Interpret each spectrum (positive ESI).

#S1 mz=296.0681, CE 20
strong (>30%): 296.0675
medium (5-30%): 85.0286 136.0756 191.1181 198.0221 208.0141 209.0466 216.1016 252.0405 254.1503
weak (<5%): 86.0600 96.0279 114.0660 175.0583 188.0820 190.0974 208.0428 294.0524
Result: Losses from the precursor: HPO3 to 216.1016. Low-mass fragments fit 136.0756 C8H10NO+, 114.0660 C4H8N3O+, 86.0600 C4H8NO+, 85.0286 C4H5O2+.

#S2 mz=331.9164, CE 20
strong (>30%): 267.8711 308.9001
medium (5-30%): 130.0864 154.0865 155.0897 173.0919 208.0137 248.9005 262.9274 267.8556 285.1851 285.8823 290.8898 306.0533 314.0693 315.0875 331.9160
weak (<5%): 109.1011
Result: Low-mass fragments fit 130.0864 C6H12NO2+.

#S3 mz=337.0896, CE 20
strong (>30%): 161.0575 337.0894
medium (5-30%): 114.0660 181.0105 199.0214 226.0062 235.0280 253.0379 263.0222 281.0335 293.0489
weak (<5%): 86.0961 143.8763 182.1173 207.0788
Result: Likely formula C14H18O8 ([M+Na]+, ion C14H18NaO8+).
Peak formulas, by exact mass: 161.0575: C8H10NaO2+ | 181.0105: C6H6NaO5+ | 199.0214: C6H8NaO6+ | 337.0894: C14H18NaO8+ (precursor)

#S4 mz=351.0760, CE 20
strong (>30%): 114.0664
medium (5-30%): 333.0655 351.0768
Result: Losses from the precursor: H2O to 333.0655. Candidate ion formulas, none certain: C14H15N4O5S+ (100% of fragment height). Top candidate: [M+H]+ of C14H14N4O5S. Assuming C14H15N4O5S+: main product ions: 333.0655 C14H13N4O4S+, 114.0664 C4H8N3O+.

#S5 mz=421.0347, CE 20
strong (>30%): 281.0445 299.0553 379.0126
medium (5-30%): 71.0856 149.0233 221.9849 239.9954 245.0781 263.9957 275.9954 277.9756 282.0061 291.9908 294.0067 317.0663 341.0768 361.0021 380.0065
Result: Low-mass fragments fit 149.0233 C8H5O3+, 71.0856 C5H11+.

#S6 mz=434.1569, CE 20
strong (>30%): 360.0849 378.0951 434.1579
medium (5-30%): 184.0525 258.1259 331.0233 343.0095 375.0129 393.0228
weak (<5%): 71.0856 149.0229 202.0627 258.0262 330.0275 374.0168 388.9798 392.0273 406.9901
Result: Losses from the precursor: C4H8 to 378.0951, C6H8O6 to 258.1259. Low-mass fragments fit 71.0856 C5H11+.

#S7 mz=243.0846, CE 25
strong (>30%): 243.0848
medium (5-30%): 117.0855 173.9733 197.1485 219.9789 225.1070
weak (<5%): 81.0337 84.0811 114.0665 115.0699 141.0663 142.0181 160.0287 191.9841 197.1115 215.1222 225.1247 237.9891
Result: Low-mass fragments fit 141.0663 C6H9N2O2+, 114.0665 C4H8N3O+, 84.0811 C5H10N+, 81.0337 C5H5O+.

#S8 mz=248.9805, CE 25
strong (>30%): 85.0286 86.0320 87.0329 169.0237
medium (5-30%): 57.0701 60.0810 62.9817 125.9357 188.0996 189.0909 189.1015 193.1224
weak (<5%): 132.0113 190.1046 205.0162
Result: Losses from the precursor: SO3 to 169.0237. Low-mass fragments fit 85.0286 C4H5O2+.

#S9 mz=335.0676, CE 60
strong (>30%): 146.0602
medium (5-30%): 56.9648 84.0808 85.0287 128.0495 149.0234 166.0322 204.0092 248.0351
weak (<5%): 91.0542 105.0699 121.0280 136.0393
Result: Low-mass fragments fit 128.0495 C9H6N+, 85.0287 C4H5O2+, 84.0808 C5H10N+. Candidate ion formulas, none certain: C13H16N2NaO5S+ (91% of fragment height).

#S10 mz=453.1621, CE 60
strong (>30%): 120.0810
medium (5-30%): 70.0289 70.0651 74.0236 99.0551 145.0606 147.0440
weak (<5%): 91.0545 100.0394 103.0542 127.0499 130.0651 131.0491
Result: Ion formula C19H25N4O9+; adduct and structure open. A better scan would help confirm this.
Peak formulas, by exact mass: 70.0289: C3H4NO+ | 70.0651: C4H8N+ | 74.0236: C2H4NO2+ | 91.0545: C7H7+ | 99.0551: C4H7N2O+ | 100.0394: C4H6NO2+ | 103.0542: C8H7+ | 120.0810: C8H10N+ | 127.0499: C5H7N2O2+ | 130.0651: C9H8N+ | 131.0491: C9H7O+ | 145.0606: C5H9N2O3+ | 147.0440: C9H7O2+

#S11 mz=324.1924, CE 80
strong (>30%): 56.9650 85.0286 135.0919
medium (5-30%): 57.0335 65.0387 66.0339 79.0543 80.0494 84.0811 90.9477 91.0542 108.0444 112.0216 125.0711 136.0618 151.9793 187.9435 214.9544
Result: Low-mass fragments fit 136.0618 C5H6N5+, 135.0919 C8H11N2+, 125.0711 C6H9N2O+, 108.0444 C6H6NO+, 91.0542 C7H7+, 85.0286 C4H5O2+, 84.0811 C5H10N+, 80.0494 C5H6N+, 79.0543 C6H7+, 66.0339 C4H4N+, 65.0387 C5H5+, 57.0335 C3H5O+.

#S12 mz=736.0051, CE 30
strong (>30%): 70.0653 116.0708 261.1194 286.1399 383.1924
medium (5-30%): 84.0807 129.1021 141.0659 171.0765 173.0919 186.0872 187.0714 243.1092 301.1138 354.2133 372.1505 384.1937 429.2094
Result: Low-mass fragments fit 173.0919 C7H13N2O3+, 171.0765 C7H11N2O3+, 141.0659 C6H9N2O2+, 129.1021 C6H13N2O+, 116.0708 C5H10NO2+, 84.0807 C5H10N+, 70.0653 C4H8N+.

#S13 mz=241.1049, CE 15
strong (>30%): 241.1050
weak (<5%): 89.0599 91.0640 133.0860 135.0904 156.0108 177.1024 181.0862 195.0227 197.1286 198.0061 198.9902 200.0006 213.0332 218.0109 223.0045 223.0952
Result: Losses from the precursor: H2O to 223.0952. Low-mass fragments fit 133.0860 C6H13O3+, 89.0599 C4H9O2+.

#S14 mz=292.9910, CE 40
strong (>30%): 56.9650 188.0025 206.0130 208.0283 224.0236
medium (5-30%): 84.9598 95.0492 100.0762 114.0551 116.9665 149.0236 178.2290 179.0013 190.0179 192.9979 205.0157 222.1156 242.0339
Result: Unassigned.

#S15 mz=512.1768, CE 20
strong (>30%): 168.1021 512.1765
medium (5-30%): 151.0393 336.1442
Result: Likely formula C23H29NO12 ([M+H]+, ion C23H30NO12+).
Chance of each structure for C23H29NO12 [M+H]+: 0.07 COC(=O)C1C2CCC(CC1OC(=O)c1ccc(OC3OC(C(=O)O)C(O)C(O)C3O)c(OC)c1)N2 (in silico) | 0.03 COC(=O)C1C2CCC(CC1OC(=O)c1ccc(OC)c(OC3OC(C(=O)O)C(O)C(O)C3O)c1)N2 (in silico) | 0.90 not listed
Peak formulas, by exact mass: 151.0393: C8H7O3+ | 168.1021: C9H14NO2+ | 336.1442: C17H22NO6+ | 512.1765: C23H30NO12+ (precursor)

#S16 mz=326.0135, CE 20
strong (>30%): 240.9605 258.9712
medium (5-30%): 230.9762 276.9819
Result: Likely inorganic or metal-containing ion.

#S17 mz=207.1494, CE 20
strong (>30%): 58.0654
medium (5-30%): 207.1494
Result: Tentatively Norlidocaine, CCNCC(=O)Nc1c(C)cccc1C (C12H18N2O, [M+H]+).
Chance of each structure for C12H18N2O [M+H]+: 0.58 Norlidocaine, CCNCC(=O)Nc1c(C)cccc1C | 0.42 not listed
Peak formulas, by exact mass: 58.0654: C3H8N+ | 207.1494: C12H19N2O+ (precursor)

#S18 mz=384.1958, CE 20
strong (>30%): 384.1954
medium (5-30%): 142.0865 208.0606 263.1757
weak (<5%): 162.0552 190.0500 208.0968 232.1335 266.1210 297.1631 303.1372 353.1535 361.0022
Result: Tentative composition C18H30N3O4S+.
Peak formulas, by exact mass: 142.0865: C7H12NO2+ | 162.0552: C9H8NO2+ | 190.0500: C10H8NO3+ | 208.0606: C10H10NO4+ | 208.0968: C11H14NO3+ | 232.1335: C14H18NO2+ | 263.1757: C15H23N2O2+ | 266.1210: C14H20NO2S+ | 297.1631: C15H25N2O2S+ | 303.1372: C13H23N2O4S+ | 353.1535: C17H25N2O4S+ | 384.1954: C18H30N3O4S+ (precursor)

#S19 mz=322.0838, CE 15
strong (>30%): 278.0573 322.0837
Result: Tentative composition C12H17N3NaO4S+.
Chance of each structure for C12H17N3O4S [M+Na]+: 0.25 Imipenem, CC(O)C1C(=O)N2C(C(=O)O)=C(SCCNC=N)CC12 | 0.75 not listed
Peak formulas, by exact mass: 278.0573: C10H13N3NaO3S+ | 322.0837: C12H17N3NaO4S+ (precursor)

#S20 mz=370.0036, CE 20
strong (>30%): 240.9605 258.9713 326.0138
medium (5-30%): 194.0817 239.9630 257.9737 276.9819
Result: Likely inorganic or metal-containing ion.

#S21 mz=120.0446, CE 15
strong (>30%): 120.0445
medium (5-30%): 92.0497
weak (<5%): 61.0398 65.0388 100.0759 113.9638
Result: Losses from the precursor: CO to 92.0497. Candidate ion formulas, none certain: C7H6NO+ (39% of fragment height). Assuming C7H6NO+: fragments: 92.0497 C6H6N+, 65.0388 C5H5+.

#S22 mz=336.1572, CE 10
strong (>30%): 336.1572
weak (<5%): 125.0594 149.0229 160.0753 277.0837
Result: Likely formula C19H23NO3 ([M+Na]+, ion C19H23NNaO3+).
Peak formulas, by exact mass: 125.0594: C7H9O2+ | 149.0229: C8H5O3+ | 160.0753: C10H10NO+ | 277.0837: C16H14NaO3+ | 336.1572: C19H23NNaO3+ (precursor)

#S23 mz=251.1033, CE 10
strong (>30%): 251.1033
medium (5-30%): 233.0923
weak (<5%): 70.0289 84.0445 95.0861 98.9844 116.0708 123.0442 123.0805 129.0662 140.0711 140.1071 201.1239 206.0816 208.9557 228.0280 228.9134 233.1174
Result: Tentative composition C12H15N2O4+. A better scan would help confirm this.
Peak formulas, by exact mass: 70.0289: C3H4NO+ | 84.0445: C4H6NO+ | 95.0861: C7H11+ | 116.0708: C5H10NO2+ | 123.0442: C7H7O2+ | 123.0805: C8H11O+ | 129.0662: C5H9N2O2+ | 140.0711: C7H10NO2+ | 206.0816: C11H12NO3+ | 233.0923: C12H13N2O3+ | 251.1033: C12H15N2O4+ (precursor)

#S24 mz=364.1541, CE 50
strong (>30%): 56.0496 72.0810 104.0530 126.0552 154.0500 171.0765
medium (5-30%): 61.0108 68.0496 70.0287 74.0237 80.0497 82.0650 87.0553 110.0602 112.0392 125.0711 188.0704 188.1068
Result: Tentatively Asp-Met-Val, CSCCC(NC(=O)C(N)CC(=O)O)C(=O)NC(C(=O)O)C(C)C or a related isomer (C14H25N3O6S, [M+H]+).
Chance of each structure for C14H25N3O6S [M+H]+: 0.30 Asp-Met-Val, CSCCC(NC(=O)C(N)CC(=O)O)C(=O)NC(C(=O)O)C(C)C | 0.70 not listed
Peak formulas, by exact mass: 56.0496: C3H6N+ | 61.0108: C2H5S+ | 68.0496: C4H6N+ | 70.0287: C3H4NO+ | 72.0810: C4H10N+ | 74.0237: C2H4NO2+ | 80.0497: C5H6N+ | 82.0650: C5H8N+ | 87.0553: C3H7N2O+ | 104.0530: C4H10NS+ | 110.0602: C6H8NO+ | 112.0392: C5H6NO2+ | 125.0711: C6H9N2O+ | 126.0552: C6H8NO2+ | 154.0500: C7H8NO3+ | 171.0765: C7H11N2O3+ | 188.0704: C11H10NO2+ | 188.1068: C12H14NO+

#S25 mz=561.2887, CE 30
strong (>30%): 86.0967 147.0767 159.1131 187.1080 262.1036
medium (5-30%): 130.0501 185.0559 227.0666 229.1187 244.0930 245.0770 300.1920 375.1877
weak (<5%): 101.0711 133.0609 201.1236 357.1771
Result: Tentative composition C23H41N6O10+.
Chance of each structure for C23H40N6O10 [M+H]+: 0.11 CCC(C)C(NC(=O)C(N)CCCCNCC(=O)O)C(=O)NC(CC(=O)O)C(=O)NC(CCC(N)=O)C(=O)O (in silico) | 0.89 not listed
Peak formulas, by exact mass: 86.0967: C5H12N+ | 101.0711: C4H9N2O+ | 130.0501: C5H8NO3+ | 133.0609: C4H9N2O3+ | 147.0767: C5H11N2O3+ | 159.1131: C7H15N2O2+ | 185.0559: C7H9N2O4+ | 187.1080: C8H15N2O3+ | 201.1236: C9H17N2O3+ | 227.0666: C9H11N2O5+ | 229.1187: C10H17N2O4+ | 244.0930: C9H14N3O5+ | 245.0770: C9H13N2O6+ | 262.1036: C9H16N3O6+ | 300.1920: C14H26N3O4+ | 375.1877: C15H27N4O7+

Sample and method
Organism listed for the study: Homo sapiens
Data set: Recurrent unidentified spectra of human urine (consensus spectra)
